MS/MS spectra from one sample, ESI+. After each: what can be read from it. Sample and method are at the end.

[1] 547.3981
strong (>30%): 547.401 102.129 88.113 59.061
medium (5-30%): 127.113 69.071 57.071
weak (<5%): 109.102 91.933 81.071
The ion is C31H56NaO6+. This ion alone may not settle the call. Some main peaks are unassigned, so the spectrum may be mixed. Retention time: 694 s.

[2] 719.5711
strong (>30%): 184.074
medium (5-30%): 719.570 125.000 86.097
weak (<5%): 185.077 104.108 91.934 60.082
C39H80N2O7P+; most likely C39H79N2O7P as [M+H]+. No structure assigned. Retention time: 692 s.
Fragment ions: 719.570 precursor; 184.074 C5H15NO4P+; 125.000 C2H6O4P+; 86.097 C5H12N+

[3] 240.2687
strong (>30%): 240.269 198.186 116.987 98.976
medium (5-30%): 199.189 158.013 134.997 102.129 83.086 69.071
Ion formula probably C16H34N+. This spectrum alone may not be enough to confirm it. Some main peaks are unassigned, so the spectrum may be mixed. Retention time: 693 s.

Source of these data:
Sample origin: Homo sapiens
Mass spectrometer: Q-Exactive
Preparation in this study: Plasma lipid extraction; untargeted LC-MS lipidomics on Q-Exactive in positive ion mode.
Material: plasma
Clinical group: early-stage lung cancer
Method: positive mode LC-MS, Q-Exactive
Title: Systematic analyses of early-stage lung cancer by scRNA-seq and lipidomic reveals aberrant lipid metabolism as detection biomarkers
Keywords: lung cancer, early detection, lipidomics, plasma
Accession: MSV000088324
